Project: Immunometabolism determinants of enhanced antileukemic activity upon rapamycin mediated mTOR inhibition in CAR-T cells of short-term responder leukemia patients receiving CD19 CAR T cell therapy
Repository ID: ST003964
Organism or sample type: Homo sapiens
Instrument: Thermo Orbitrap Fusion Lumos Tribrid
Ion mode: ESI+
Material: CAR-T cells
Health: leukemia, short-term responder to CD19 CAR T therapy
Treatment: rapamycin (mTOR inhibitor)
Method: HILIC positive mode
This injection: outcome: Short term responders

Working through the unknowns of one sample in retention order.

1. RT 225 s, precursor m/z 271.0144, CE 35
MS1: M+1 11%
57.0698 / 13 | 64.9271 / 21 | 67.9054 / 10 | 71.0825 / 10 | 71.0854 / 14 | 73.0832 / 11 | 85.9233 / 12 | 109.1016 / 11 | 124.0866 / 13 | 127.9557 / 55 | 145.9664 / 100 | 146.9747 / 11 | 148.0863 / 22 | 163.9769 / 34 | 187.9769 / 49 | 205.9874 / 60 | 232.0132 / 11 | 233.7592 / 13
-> Likely inorganic or metal-containing ion.

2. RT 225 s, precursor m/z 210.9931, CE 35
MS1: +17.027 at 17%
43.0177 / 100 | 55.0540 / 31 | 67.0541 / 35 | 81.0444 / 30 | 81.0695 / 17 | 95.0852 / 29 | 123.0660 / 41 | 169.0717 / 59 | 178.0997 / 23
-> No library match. Formula: undetermined.

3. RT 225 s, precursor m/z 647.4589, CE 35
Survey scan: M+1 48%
71.9392 / 3 | 91.0540 / 4 (C7H7+) | 105.0696 / 3 (C8H9+) | 119.0852 / 3 (C9H11+) | 133.1005 / 3 (C10H13+) | 147.1164 / 43 (C11H15+) | 161.1319 / 4 (C12H17+) | 184.0726 / 3 | 189.1634 / 7 (C14H21+) | 235.0516 / 28 (C12H12O3P+) | 291.1142 / 37 (C16H20O3P+) | 347.1763 / 36 (C20H28O3P+) | 385.2284 / 6 | 441.2910 / 32 | 442.2943 / 3 | 535.3325 / 3 (C34H48O3P+) | 591.3948 / 6 (C38H56O3P+ (C4H8 lost)) | 647.4579 / 100 (precursor)
-> [M+H]+ of C42H63O3P; a weak lead is Irgafos 168, CC(C)(C)c1ccc(OP(Oc2ccc(C(C)(C)C)cc2C(C)(C)C)Oc2ccc(C(C)(C)C)cc2C(C)(C)C)c(C(C)(C)C)c1 or something close to it. Likely class: Benzene and substituted derivatives.
Structure candidates for C42H63O3P [M+H]+, most likely first: 43% Irgafos 168, CC(C)(C)c1ccc(OP(Oc2ccc(C(C)(C)C)cc2C(C)(C)C)Oc2ccc(C(C)(C)C)cc2C(C)(C)C)c(C(C)(C)C)c1 | 4% tris(3,5-ditert-butylphenyl) phosphite, CC(C)(C)c1cc(OP(Oc2cc(C(C)(C)C)cc(C(C)(C)C)c2)Oc2cc(C(C)(C)C)cc(C(C)(C)C)c2)cc(C(C)(C)C)c1 | 53% other
